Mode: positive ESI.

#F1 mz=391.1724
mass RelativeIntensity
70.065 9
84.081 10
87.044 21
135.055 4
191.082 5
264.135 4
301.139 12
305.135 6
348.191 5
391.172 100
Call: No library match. Formula candidates: C16H27N2O9+ 0.37. Low-mass fragments fit 87.044 C4H7O2+, 84.081 C5H10N+, 70.065 C4H8N+. Often a marker: 84.081 (lysine or pipecolate immonium), 70.065 (proline immonium); isomers are possible. Elutes at 16.7 min. Energy setting: 53.

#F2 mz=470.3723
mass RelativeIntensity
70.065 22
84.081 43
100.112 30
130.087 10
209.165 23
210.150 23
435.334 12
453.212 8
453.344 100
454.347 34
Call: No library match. No formula scored well. Low-mass fragments fit 130.087 C6H12NO2+, 100.112 C6H14N+, 84.081 C5H10N+, 70.065 C4H8N+. Often a marker: 84.081 (lysine or pipecolate immonium), 70.065 (proline immonium); isomers are possible. Elutes at 16.4 min. Energy setting: 53.

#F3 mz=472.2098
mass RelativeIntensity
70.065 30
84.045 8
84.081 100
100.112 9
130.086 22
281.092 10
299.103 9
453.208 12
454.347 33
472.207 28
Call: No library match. No formula scored well. Low-mass fragments fit 130.086 C6H12NO2+, 100.112 C6H14N+, 84.081 C5H10N+, 84.045 C4H6NO+, 70.065 C4H8N+. Often a marker: 84.081 (lysine or pipecolate immonium), 70.065 (proline immonium); isomers are possible. Elutes at 16.4 min. Energy setting: 53.

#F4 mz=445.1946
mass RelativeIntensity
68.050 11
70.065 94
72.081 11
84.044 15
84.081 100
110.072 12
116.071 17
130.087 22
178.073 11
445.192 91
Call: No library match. Formula candidates: C19H25N8O5+ 0.43; C19H33N4O4S2+ 0.10. Low-mass fragments fit 130.087 C6H12NO2+, 116.071 C5H10NO2+, 84.081 C5H10N+, 84.044 C4H6NO+, 70.065 C4H8N+. Often a marker: 84.081 (lysine or pipecolate immonium), 70.065 (proline immonium); isomers are possible. Elutes at 16.3 min. Energy setting: 53.

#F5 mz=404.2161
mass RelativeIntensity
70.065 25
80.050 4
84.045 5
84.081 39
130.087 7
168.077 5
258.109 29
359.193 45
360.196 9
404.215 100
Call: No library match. Formula candidates: C16H30N5O7+ 0.14. Low-mass fragments fit 168.077 C7H10N3O2+, 130.087 C6H12NO2+, 84.081 C5H10N+, 84.045 C4H6NO+, 70.065 C4H8N+. Often a marker: 84.081 (lysine or pipecolate immonium), 70.065 (proline immonium); isomers are possible. Elutes at 16.4 min. Energy setting: 53.

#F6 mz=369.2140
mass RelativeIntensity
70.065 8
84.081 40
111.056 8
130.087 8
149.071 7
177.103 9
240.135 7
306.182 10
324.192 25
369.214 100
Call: Fragment formulas: 324.192 C16H26N3O4+, 84.081 C5H10N+. Best ion formula, uncertain: C17H29N4O5+. Elutes at 16.4 min. Energy setting: 53.

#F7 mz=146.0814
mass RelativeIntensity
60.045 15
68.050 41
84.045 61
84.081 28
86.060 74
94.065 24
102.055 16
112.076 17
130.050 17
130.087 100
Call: Assigned ions: 86.060 C4H8NO+, 84.081 C5H10N+, 84.045 C4H6NO+, 68.050 C4H6N+. C6H12NO3+; most likely C6H11NO3 as [M+H]+. No structure assigned. Elutes at 16.5 min. Energy setting: 53.

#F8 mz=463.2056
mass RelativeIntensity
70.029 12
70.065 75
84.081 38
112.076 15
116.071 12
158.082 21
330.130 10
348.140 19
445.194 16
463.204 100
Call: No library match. Formula candidates: C18H31N4O10+ 0.25. Precursor loses H2O to 445.194. Low-mass fragments fit 158.082 C7H12NO3+, 116.071 C5H10NO2+, 112.076 C6H10NO+, 84.081 C5H10N+, 70.065 C4H8N+. Often a marker: 84.081 (lysine or pipecolate immonium), 70.065 (proline immonium); isomers are possible. Elutes at 16.5 min. Energy setting: 53.

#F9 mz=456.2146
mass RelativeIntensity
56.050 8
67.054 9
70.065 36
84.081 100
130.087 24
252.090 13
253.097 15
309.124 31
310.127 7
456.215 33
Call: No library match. Formula candidates: C24H30N3O6+ 0.10. Low-mass fragments fit 130.087 C6H12NO2+, 84.081 C5H10N+, 70.065 C4H8N+, 67.054 C5H7+, 56.050 C3H6N+. Often a marker: 84.081 (lysine or pipecolate immonium), 70.065 (proline immonium); isomers are possible. Elutes at 16.4 min. Energy setting: 53.

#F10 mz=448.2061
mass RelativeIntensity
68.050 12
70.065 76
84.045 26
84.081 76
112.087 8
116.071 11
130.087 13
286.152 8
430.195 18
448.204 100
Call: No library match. Formula candidates: C26H30N3O2S+ 0.47; C20H31N3NaO7+ 0.36; C17H30N5O9+ 0.17. Precursor loses H2O to 430.195. Low-mass fragments fit 130.087 C6H12NO2+, 84.081 C5H10N+, 84.045 C4H6NO+, 70.065 C4H8N+, 68.050 C4H6N+. Often a marker: 84.081 (lysine or pipecolate immonium), 84.045 (glutamate or glutamine fragment), 70.065 (proline immonium); isomers are possible. Elutes at 16.6 min. Energy setting: 53.

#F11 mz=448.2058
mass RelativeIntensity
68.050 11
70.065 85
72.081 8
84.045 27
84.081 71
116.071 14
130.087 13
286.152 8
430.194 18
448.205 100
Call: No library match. No formula scored well. Low-mass fragments fit 130.087 C6H12NO2+, 116.071 C5H10NO2+, 84.081 C5H10N+, 84.045 C4H6NO+, 70.065 C4H8N+. Often a marker: 84.081 (lysine or pipecolate immonium), 84.045 (glutamate or glutamine fragment), 70.065 (proline immonium); isomers are possible. Elutes at 16.3 min. Energy setting: 53.

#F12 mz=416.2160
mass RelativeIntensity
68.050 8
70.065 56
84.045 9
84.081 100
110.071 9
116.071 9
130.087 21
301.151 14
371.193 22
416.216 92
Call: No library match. Formula candidates: C17H30N5O7+ 0.15; C20H31N3NaO5+ 0.08. Low-mass fragments fit 130.087 C6H12NO2+, 116.071 C5H10NO2+, 84.081 C5H10N+, 84.045 C4H6NO+, 70.065 C4H8N+. Often a marker: 84.081 (lysine or pipecolate immonium), 70.065 (proline immonium); isomers are possible. Elutes at 16.4 min. Energy setting: 53.

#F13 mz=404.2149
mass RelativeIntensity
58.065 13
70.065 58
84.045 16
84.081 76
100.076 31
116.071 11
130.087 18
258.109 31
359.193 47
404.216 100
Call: Best ion formula, uncertain: C16H30N5O7+. The call may need more than this one scan. Elutes at 16.7 min. Energy setting: 53.

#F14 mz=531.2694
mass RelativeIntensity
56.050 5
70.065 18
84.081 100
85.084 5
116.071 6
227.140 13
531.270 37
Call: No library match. No formula scored well. Low-mass fragments fit 116.071 C5H10NO2+, 84.081 C5H10N+, 70.065 C4H8N+. Often a marker: 84.081 (lysine or pipecolate immonium), 70.065 (proline immonium); isomers are possible. Elutes at 16.4 min. Energy setting: 53.

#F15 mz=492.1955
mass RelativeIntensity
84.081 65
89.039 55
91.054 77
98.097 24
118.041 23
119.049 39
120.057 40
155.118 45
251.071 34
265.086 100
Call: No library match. Formula candidates: C18H30N5O11+ 0.12. Low-mass fragments fit 155.118 C8H15N2O+, 98.097 C6H12N+, 91.054 C7H7+, 89.039 C7H5+, 84.081 C5H10N+. Often a marker: 91.054 (benzyl or tropylium), 84.081 (lysine or pipecolate immonium); isomers are possible. Elutes at 16.5 min. Energy setting: 53.

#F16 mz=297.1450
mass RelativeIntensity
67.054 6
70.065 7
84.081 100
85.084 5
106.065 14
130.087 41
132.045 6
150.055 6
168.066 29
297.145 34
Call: Fragment formulas: 168.066 C8H10NO3+, 130.087 C6H12NO2+, 84.081 C5H10N+. Best ion formula, uncertain: C14H21N2O5+. Elutes at 16.3 min. Energy setting: 53.

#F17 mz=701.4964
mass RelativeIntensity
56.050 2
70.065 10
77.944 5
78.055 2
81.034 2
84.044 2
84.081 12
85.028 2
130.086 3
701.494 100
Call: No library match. No formula scored well. Low-mass fragments fit 130.086 C6H12NO2+, 84.081 C5H10N+, 84.044 C4H6NO+, 78.055 C2H8NO2+, 70.065 C4H8N+. Often a marker: 84.081 (lysine or pipecolate immonium), 84.044 (glutamate or glutamine fragment), 70.065 (proline immonium); isomers are possible. Elutes at 16.5 min. Energy setting: 53.

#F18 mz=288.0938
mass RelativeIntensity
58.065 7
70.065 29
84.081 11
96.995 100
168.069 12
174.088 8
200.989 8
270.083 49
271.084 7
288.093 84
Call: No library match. No formula scored well. Precursor loses H2O to 270.083. Low-mass fragments fit 174.088 C6H12N3O3+, 84.081 C5H10N+, 70.065 C4H8N+, 58.065 C3H8N+. Often a marker: 70.065 (proline immonium); isomers are possible. Elutes at 16.7 min. Energy setting: 53.

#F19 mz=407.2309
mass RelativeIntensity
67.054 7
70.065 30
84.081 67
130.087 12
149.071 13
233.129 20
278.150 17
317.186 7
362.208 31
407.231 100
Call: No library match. No formula scored well. Precursor loses CH3NO to 362.208. Low-mass fragments fit 130.087 C6H12NO2+, 84.081 C5H10N+, 70.065 C4H8N+, 67.054 C5H7+. Often a marker: 84.081 (lysine or pipecolate immonium), 70.065 (proline immonium); isomers are possible. Elutes at 16.6 min. Energy setting: 53.

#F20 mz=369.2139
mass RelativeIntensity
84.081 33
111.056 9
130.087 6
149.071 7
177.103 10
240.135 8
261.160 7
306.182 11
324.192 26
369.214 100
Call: Peaks explained: 324.192 C16H26N3O4+, 306.182 C16H24N3O3+, 84.081 C5H10N+. Best ion formula, uncertain: C17H29N4O5+. Elutes at 16.7 min. Energy setting: 53.

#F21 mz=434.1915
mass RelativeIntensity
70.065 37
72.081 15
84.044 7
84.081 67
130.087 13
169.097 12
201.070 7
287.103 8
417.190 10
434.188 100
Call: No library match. No formula scored well. Low-mass fragments fit 169.097 C8H13N2O2+, 130.087 C6H12NO2+, 84.081 C5H10N+, 72.081 C4H10N+, 70.065 C4H8N+. Often a marker: 84.081 (lysine or pipecolate immonium), 70.065 (proline immonium); isomers are possible. Elutes at 16.5 min. Energy setting: 53.

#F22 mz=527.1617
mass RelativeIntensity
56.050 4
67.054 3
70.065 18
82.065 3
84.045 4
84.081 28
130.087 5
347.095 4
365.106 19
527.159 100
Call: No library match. Formula candidates: C33H23N2O5+ 0.21. Low-mass fragments fit 130.087 C6H12NO2+, 84.081 C5H10N+, 84.045 C4H6NO+, 70.065 C4H8N+, 56.050 C3H6N+. Often a marker: 84.081 (lysine or pipecolate immonium), 70.065 (proline immonium); isomers are possible. Elutes at 16.4 min. Energy setting: 53.

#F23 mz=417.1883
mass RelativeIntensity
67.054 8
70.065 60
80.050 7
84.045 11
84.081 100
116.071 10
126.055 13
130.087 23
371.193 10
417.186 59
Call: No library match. Formula candidates: C19H33N2O4S2+ 0.33; C18H29N2O9+ 0.26. Low-mass fragments fit 130.087 C6H12NO2+, 126.055 C6H8NO2+, 84.081 C5H10N+, 84.045 C4H6NO+, 70.065 C4H8N+. Often a marker: 84.081 (lysine or pipecolate immonium), 70.065 (proline immonium); isomers are possible. Elutes at 16.3 min. Energy setting: 53.

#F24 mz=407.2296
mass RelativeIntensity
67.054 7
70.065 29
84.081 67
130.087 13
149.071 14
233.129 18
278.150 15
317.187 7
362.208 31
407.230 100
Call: Best ion formula, uncertain: C20H31N4O5+. The call may need more than this one scan. Elutes at 16.6 min. Energy setting: 53.
Ranked candidates for C20H30N4O5 [M+H]+: Ile-Gln-Phe, CCC(C)C(N)C(=O)NC(CCC(N)=O)C(=O)NC(Cc1ccccc1)C(=O)O 0.26; Leu-Gln-Phe, CC(C)CC(N)C(=O)NC(CCC(N)=O)C(=O)NC(Cc1ccccc1)C(=O)O 0.08; none of these 0.66

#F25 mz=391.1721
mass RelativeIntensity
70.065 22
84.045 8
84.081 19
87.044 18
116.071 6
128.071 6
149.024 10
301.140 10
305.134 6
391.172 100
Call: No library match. Formula candidates: C16H27N2O9+ 0.76. If C16H27N2O9+: peaks explained: 87.044 C4H7O2+, 84.081 C5H10N+, 70.065 C4H8N+. Elutes at 16.6 min. Energy setting: 53.

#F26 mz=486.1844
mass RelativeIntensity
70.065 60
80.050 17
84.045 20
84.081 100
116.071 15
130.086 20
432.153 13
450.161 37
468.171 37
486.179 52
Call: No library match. No formula scored well. Precursor loses 3 H2O to 432.153. Low-mass fragments fit 130.086 C6H12NO2+, 84.081 C5H10N+, 84.045 C4H6NO+, 80.050 C5H6N+, 70.065 C4H8N+. Often a marker: 84.081 (lysine or pipecolate immonium), 84.045 (glutamate or glutamine fragment), 70.065 (proline immonium); isomers are possible. Elutes at 16.3 min. Energy setting: 53.

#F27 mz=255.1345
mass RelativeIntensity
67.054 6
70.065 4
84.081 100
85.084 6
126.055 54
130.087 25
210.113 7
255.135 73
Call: C12H19N2O4+; most likely C12H18N2O4 as [M+H]+. No structure assigned. Likely class: Carboxylic acids and derivatives. Elutes at 16.7 min. Energy setting: 53.
Ranked candidates: NC(CCCC[n+]1cc(O)cc(CO)c1)C(=O)O as [M]+ 0.12; Pyridosine, Cc1cc(=O)c(O)cn1CCCCC(N)C(=O)O as [M+H]+ 0.10; Cc1c(O)c(=O)ccn1CCCCC(N)C(=O)O as [M+H]+ 0.04; none of these 0.74

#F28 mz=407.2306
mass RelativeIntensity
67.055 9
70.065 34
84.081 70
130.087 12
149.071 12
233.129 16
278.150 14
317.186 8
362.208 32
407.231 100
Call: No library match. Formula candidates: C20H31N4O5+ 0.09. Precursor loses CH3NO to 362.208. Low-mass fragments fit 130.087 C6H12NO2+, 84.081 C5H10N+, 70.065 C4H8N+, 67.055 C5H7+. Often a marker: 84.081 (lysine or pipecolate immonium), 70.065 (proline immonium); isomers are possible. Elutes at 16.4 min. Energy setting: 53.

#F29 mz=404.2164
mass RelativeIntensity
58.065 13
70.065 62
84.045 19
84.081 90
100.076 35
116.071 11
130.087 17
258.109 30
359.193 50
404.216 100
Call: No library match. No formula scored well. Low-mass fragments fit 130.087 C6H12NO2+, 100.076 C5H10NO+, 84.081 C5H10N+, 84.045 C4H6NO+, 70.065 C4H8N+. Often a marker: 84.081 (lysine or pipecolate immonium), 84.045 (glutamate or glutamine fragment), 70.065 (proline immonium); isomers are possible. Elutes at 16.7 min. Energy setting: 53.

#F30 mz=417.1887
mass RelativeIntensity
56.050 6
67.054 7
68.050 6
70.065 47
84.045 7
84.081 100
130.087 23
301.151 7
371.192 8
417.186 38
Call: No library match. Formula candidates: C19H33N2O4S2+ 0.28. Low-mass fragments fit 130.087 C6H12NO2+, 84.081 C5H10N+, 84.045 C4H6NO+, 70.065 C4H8N+, 67.054 C5H7+. Often a marker: 84.081 (lysine or pipecolate immonium), 70.065 (proline immonium); isomers are possible. Elutes at 16.6 min. Energy setting: 53.

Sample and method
Study organism: Mus musculus
Mass spectrometer: Thermo Q Exactive Orbitrap
Sample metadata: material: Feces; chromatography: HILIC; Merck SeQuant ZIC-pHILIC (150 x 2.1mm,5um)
Title: Human to mouse microbiota transfer model demonstrates disease-modifying effects of the short-chain fatty acid biotherapy modified microbiota
